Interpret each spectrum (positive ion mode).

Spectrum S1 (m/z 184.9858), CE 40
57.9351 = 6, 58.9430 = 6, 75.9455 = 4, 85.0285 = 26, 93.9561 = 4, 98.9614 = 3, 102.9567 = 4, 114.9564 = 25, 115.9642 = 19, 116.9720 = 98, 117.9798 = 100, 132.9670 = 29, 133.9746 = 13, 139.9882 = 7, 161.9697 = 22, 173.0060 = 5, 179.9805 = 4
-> Reads as inorganic or metal-containing ion. Retention 204 s.

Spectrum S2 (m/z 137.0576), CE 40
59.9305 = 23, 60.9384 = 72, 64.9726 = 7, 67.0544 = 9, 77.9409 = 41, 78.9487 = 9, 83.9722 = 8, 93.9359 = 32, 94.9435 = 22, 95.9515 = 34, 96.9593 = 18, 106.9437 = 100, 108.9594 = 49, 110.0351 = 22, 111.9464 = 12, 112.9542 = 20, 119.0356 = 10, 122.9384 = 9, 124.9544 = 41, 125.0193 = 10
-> The ion is C6H10NaO2+. This ion alone may not settle the call. Much of the strong signal is not assigned to this ion. Retention 222 s.

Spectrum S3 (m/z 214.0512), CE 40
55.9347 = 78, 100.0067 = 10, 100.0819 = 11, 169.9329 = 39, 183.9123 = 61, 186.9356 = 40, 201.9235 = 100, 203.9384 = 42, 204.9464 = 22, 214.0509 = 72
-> The ion is C7H13NNaO3S+. This ion alone may not settle the call. Much of the strong signal is not assigned to this ion. Retention 214 s.

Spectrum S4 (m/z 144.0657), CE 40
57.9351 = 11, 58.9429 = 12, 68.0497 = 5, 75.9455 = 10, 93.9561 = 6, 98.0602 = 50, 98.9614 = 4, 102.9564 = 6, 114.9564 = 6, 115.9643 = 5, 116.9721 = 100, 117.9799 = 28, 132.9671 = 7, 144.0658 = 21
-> The ion is C6H10NO3+. Possibly formed in the source. Much of the strong signal is not assigned to this ion. The spectrum may be mixed. Retention 213 s.

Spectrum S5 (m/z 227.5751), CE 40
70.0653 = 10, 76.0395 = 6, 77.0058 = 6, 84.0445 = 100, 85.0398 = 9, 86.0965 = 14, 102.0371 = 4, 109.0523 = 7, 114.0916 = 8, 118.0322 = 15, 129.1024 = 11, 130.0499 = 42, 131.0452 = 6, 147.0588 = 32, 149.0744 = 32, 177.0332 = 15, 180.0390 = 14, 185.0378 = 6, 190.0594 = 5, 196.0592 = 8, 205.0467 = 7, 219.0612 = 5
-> Unknown. Retention 217 s.

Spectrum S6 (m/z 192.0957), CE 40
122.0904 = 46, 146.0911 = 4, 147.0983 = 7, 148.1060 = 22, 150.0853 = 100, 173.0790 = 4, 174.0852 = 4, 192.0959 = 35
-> Losses from the precursor: C2H2O to 150.0853, CO2 to 148.1060. Retention 195 s.

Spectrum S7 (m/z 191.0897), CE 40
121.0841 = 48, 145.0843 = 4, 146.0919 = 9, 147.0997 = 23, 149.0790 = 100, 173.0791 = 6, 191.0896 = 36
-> Losses from the precursor: C2H2O to 149.0790, CO2 to 147.0997. Retention 192 s.

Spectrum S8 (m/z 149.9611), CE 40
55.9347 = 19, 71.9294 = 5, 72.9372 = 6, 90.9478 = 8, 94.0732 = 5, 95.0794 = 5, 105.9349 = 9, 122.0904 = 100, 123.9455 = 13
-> Reads as inorganic or metal-containing ion. A better scan would help confirm this. The spectrum may be mixed. Retention 194 s.

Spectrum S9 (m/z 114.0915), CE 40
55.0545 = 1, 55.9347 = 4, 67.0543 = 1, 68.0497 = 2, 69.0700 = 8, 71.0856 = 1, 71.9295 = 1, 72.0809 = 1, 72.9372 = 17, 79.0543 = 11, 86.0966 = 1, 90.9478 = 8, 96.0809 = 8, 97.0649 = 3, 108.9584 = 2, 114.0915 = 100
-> [M+H]+ of C6H11NO; best candidate, uncertain: Caprolactam, OC1=NCCCCC1. Retention 216 s.
Chance of each structure: 66% Caprolactam, OC1=NCCCCC1 as [M+H]+ | 4% Aminocaproic acid, NCCCCCC(=O)O as [M+H-H2O]+ | 30% something else
Peak formulas, by exact mass: m/z 55.0545 C4H7+ (loss of C2H5NO) | m/z 67.0543 C5H7+ (loss of CH5NO) | m/z 68.0497 C4H6N+ (loss of C2H6O) | m/z 69.0700 C5H9+ (loss of CH3NO) | m/z 71.0856 C5H11+ (loss of HNCO) | m/z 72.0809 C4H10N+ (loss of C2H2O) | m/z 79.0543 C6H7+ (loss of H2O + NH3) | m/z 86.0966 C5H12N+ (loss of CO) | m/z 96.0809 C6H10N+ (loss of H2O) | m/z 97.0649 C6H9O+ (loss of NH3) | m/z 114.0915 C6H12NO+ precursor

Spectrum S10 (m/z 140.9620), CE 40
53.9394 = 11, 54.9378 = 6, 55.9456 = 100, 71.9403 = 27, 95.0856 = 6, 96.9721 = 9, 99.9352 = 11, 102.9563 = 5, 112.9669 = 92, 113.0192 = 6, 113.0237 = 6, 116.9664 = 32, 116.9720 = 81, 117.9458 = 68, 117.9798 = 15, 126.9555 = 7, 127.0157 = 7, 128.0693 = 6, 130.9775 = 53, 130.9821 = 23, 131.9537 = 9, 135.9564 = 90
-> Reads as inorganic or metal-containing ion. Retention 188 s.

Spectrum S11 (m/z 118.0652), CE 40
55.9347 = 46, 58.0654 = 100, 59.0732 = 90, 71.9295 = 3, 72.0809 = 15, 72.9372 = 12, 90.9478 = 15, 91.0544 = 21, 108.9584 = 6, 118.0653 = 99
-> The ion is C8H8N+. The spectrum may be mixed. Retention 197 s.

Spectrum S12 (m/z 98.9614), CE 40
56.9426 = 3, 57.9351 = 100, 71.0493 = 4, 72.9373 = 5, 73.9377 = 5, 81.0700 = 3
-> Reads as inorganic or metal-containing ion. The spectrum may be mixed. Retention 210 s.

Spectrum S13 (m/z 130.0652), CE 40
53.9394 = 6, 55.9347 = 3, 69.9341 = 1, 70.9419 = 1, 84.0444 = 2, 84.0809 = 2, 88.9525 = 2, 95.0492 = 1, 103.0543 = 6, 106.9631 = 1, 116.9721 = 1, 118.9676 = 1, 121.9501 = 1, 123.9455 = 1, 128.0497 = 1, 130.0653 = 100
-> Best ion formula, uncertain: C9H8N+. Retention 196 s.

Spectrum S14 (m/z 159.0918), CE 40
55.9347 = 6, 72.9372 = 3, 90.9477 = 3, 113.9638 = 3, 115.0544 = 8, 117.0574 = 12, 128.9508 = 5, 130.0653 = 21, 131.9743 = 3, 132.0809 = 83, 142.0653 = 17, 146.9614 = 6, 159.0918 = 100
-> Ion C10H11N2+, likely [M+H]+ of C10H10N2; structure open. Retention 195 s.
Chance of each structure for C10H10N2 [M+H]+: 15% 1,2,3,4-tetrahydropyrrolo[2,3-b]indole, c1ccc2c3c([nH]c2c1)NCC3 | 85% something else
Peak formulas, by exact mass: m/z 115.0544 C9H7+ (loss of CH4N2) | m/z 117.0574 C8H7N+• | m/z 130.0653 C9H8N+ (loss of CH3N) | m/z 132.0809 C9H10N+ (loss of HCN) | m/z 142.0653 C10H8N+ (loss of NH3) | m/z 159.0918 C10H11N2+ precursor

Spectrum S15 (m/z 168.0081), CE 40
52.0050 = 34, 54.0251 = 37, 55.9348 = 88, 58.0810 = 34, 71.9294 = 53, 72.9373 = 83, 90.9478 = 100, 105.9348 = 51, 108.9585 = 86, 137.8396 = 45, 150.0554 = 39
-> Reads as inorganic or metal-containing ion. Retention 204 s.

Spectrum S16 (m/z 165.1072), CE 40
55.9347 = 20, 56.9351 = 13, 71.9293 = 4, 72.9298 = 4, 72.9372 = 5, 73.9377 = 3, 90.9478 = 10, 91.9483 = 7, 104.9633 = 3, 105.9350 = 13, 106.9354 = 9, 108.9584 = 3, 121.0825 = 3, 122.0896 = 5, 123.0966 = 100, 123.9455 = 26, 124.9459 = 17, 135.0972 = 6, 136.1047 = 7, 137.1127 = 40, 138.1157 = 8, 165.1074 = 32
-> Losses from the precursor: CO to 137.1127, C2H2O to 123.0966. The spectrum may be mixed. Retention 195 s.

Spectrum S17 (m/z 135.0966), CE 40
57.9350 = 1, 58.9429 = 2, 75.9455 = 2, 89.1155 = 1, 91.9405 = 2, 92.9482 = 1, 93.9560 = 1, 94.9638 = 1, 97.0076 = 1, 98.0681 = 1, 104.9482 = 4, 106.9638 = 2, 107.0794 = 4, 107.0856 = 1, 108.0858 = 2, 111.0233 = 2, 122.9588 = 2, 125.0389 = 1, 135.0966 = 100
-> Losses from the precursor: HCN to 108.0858. Retention 193 s.

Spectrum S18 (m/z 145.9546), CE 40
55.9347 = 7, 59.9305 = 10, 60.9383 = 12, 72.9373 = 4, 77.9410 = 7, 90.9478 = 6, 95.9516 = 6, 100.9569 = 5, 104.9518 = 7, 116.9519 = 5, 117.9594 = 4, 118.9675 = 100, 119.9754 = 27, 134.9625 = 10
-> Reads as inorganic or metal-containing ion. Retention 219 s.

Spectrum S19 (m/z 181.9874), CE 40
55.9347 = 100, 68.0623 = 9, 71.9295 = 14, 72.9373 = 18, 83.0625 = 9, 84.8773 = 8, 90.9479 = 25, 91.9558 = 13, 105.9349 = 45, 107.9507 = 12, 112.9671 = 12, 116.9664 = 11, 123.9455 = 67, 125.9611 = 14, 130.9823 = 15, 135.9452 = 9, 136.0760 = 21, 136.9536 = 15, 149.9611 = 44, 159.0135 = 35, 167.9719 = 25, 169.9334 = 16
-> Reads as inorganic or metal-containing ion. Retention 191 s.

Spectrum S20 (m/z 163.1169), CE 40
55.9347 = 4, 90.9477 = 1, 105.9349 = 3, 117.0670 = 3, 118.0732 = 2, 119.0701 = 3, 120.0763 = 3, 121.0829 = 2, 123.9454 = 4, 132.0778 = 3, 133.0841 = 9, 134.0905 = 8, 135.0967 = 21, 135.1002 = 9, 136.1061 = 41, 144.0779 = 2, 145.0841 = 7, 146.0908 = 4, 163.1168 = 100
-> Losses from the precursor: HCN to 136.1061. Retention 195 s.

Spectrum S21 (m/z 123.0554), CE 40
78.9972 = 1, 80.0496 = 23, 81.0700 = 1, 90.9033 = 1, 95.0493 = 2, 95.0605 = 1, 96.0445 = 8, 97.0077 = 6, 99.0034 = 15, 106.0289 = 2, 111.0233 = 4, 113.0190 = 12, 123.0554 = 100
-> Likely Nicotinamide, NC(=O)c1cccnc1 (C6H6N2O, [M+H]+). Retention 209 s.

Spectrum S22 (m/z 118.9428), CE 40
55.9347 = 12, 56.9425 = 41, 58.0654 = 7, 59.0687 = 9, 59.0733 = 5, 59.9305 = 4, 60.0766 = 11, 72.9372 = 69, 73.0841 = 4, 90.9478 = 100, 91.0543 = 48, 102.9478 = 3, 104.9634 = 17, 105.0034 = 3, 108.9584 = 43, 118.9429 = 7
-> Reads as inorganic or metal-containing ion. The spectrum may be mixed. Retention 226 s.

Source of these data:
Sample origin: Mus musculus
Mass spectrometer: Thermo Q Exactive HF hybrid Orbitrap
Genotype: wild type
Time: 2 days
Method: positive mode, BEH C18
Treatment: cold exposure 4 C
Material: brown adipose tissue
Study: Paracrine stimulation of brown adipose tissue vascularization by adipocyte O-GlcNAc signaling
